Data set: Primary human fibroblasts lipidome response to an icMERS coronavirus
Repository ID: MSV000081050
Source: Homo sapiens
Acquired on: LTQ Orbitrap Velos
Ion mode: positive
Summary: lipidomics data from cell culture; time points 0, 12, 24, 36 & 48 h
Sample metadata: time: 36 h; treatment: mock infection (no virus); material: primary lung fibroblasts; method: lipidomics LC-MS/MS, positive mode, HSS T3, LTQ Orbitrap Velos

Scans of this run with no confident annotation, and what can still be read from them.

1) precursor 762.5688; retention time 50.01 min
> 50 %: 184.0734 [C5H15NO4P+]
10–50 %: 577.5183 [C37H69O4+], 185.0769
≤ 10 %: 186.0775, 124.9996
Result: Tentatively the lipid PC 33:1;O (C41H80NO9P, [M+H]+). Confidence 0.79.

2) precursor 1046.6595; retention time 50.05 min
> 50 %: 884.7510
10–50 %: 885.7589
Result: Best ion formula, uncertain: C52H97NNaO18+. Another ion of the same compound would help confirm this.

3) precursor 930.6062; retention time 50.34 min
> 50 %: 287.0277 [C10H9NO9+•]
10–50 %: 483.4991, 470.5019
≤ 10 %: 913.8091, 912.7567, 870.8052, 862.8843, 667.7279, 647.3970, 627.6577, 484.5507, 469.4098, 269.0524
Result: Best ion formula, uncertain: C49H89NO13P+. A better scan would help confirm this. Confidence 0.71.

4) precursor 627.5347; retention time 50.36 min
> 50 %: 341.3051 [C21H41O3+]
10–50 %: 627.5346 [C41H71O4+ precursor], 395.3153 [C24H43O4+], 203.1796 [C15H23+], 133.1012 [C10H13+], 119.0855 [C9H11+], 109.1011 [C8H13+], 105.0697 [C8H9+], 95.0853 [C7H11+], 93.0697 [C7H9+], 91.0540 [C7H7+]
≤ 10 %: 267.2679 [C18H35O+], 171.1169 [C13H15+], 157.1012 [C12H13+], 147.1170 [C11H15+], 145.1014 [C11H13+], 131.0856 [C10H11+], 123.1169 [C9H15+], 121.1012 [C9H13+], 117.0697 [C9H9+], 107.0854 [C8H11+], 97.1009 [C7H13+]
Result: Best ion formula, uncertain: C41H71O4+.

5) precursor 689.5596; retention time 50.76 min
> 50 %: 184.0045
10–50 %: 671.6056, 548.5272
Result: Best ion formula, uncertain: C38H78N2O6P+. A better scan would help confirm this.

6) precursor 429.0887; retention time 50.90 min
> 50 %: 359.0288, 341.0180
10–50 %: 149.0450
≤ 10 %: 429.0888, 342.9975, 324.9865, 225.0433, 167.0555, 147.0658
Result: Reads as siloxane background ion. Confidence 0.95.

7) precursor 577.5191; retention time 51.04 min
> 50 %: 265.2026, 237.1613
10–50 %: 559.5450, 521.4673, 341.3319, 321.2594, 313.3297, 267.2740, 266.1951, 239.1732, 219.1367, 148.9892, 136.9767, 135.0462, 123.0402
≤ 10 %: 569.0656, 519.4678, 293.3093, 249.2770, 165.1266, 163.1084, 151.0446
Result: Ion formula C37H69O4+; adduct and structure open. A better scan would help confirm this.

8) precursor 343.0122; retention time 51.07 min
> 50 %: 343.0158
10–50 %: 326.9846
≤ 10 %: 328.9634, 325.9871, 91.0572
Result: Reads as inorganic or metal-containing ion. Confidence 0.80.

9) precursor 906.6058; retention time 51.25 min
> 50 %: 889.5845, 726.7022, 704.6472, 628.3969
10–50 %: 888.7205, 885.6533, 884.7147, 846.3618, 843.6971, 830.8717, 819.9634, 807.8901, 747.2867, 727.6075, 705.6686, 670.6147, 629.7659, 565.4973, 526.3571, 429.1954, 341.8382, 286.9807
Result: Best ion formula, uncertain: C47H89NO13P+.

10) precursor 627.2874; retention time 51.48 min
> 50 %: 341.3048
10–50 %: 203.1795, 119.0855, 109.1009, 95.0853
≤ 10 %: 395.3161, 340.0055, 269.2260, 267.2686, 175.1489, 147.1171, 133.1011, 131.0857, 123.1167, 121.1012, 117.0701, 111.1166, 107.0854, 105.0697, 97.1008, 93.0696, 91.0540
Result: Ranked ion formulas (unconfirmed): C27H47O16+ 0.52. Top candidate: [M+H]+ of C27H46O16. If C27H47O16+: fragments: 341.3048 C21H41O3+, 269.2260 C20H29+, 267.2686 C18H35O+, 203.1795 C15H23+, 147.1171 C11H15+, 133.1011 C10H13+, 131.0857 C10H11+, 123.1167 C9H15+, 121.1012 C9H13+, 119.0855 C9H11+, 109.1009 C8H13+, 107.0854 C8H11+, 105.0697 C8H9+, 97.1008 C7H13+, 95.0853 C7H11+, 93.0696 C7H9+, 91.0540 C7H7+.

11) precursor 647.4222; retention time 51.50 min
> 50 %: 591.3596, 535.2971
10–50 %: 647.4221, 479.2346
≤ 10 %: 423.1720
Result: Losses from the precursor: C4H8 to 591.3596. Ranked ion formulas (unconfirmed): C41H60O4P+ 0.46; C31H59N4O10+ 0.12.

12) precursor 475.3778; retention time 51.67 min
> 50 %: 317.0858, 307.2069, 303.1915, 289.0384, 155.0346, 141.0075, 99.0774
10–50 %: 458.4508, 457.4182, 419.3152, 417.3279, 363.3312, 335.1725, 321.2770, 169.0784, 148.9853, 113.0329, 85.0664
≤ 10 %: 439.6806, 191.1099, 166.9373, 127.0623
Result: Ion formula C30H51O4+; adduct and structure open. A better scan would help confirm this. Much of the strong signal is not assigned to this ion.

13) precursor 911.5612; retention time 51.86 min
> 50 %: 651.5922, 282.9468 [C4H5NaO11P+]
10–50 %: 629.6127
≤ 10 %: 780.6223, 669.6213, 627.3852
Result: Likely the lipid PI 38:3 (C47H85O13P, [M+Na]+). A better scan would help confirm this. Confidence 0.84.

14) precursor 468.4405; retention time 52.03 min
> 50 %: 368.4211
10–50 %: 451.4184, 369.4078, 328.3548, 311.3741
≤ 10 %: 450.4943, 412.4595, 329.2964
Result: Ion formula C29H58NO3+; adduct and structure open. A better scan would help confirm this.

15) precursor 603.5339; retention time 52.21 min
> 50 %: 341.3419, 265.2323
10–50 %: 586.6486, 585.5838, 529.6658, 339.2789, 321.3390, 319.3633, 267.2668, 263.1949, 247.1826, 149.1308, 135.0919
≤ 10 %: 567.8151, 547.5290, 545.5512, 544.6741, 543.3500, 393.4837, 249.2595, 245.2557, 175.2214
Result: Best ion formula, uncertain: C39H71O4+.

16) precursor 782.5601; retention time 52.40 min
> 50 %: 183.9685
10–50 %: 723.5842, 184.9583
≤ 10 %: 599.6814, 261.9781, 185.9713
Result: Best ion formula, uncertain: C44H79NO8P+. The selected precursor is its M+2 isotope peak.

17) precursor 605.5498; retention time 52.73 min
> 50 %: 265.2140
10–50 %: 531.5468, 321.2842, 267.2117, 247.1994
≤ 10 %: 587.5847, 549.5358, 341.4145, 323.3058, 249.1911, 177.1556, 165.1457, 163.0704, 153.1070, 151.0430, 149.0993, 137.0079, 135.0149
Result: Ion formula C39H73O4+; adduct and structure open. A better scan would help confirm this.

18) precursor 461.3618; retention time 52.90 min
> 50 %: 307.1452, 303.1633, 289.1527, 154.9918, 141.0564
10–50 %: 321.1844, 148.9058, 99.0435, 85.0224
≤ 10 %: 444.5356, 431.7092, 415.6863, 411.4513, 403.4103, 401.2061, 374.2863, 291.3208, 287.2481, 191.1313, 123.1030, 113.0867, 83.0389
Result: Ion formula C29H49O4+; adduct and structure open. A better scan would help confirm this. Much of the strong signal is not assigned to this ion.

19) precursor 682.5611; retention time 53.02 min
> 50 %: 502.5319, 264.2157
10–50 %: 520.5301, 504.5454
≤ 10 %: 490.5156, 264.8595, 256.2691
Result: Ion formula C40H76NO7+; adduct and structure open. A better scan would help confirm this.

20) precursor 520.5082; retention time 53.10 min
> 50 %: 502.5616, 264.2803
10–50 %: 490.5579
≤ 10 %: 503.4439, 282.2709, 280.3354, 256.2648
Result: Ion formula C34H66NO2+; adduct and structure open. A better scan would help confirm this. Much of the strong signal is not assigned to this ion.

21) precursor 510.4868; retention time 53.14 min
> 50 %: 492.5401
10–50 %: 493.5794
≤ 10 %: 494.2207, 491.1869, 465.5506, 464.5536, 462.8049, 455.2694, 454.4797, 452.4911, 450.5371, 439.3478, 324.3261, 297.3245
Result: Best ion formula, uncertain: C32H64NO3+. A better scan would help confirm this. Much of the strong signal is not assigned to this ion.

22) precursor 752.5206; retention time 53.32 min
> 50 %: 569.4541, 184.0734, 146.9817 [C2H5NaO4P+]
10–50 %: 693.4393, 611.5026, 568.5059 [C36H67NNaO2+], 547.4714, 325.2737 [C20H37O3+]
≤ 10 %: 692.4929, 654.4591, 330.2784 [C22H36NO+], 251.2366 [C17H31O+], 203.1794 [C15H23+], 185.0770, 135.1171 [C10H15+], 133.1013 [C10H13+], 121.1010 [C9H13+], 119.0854 [C9H11+], 109.1011 [C8H13+], 105.0695 [C8H9+], 95.0852 [C7H11+], 91.0538 [C7H7+]
Result: Best ion formula, uncertain: C40H76NNaO8P+. Confidence 0.54.
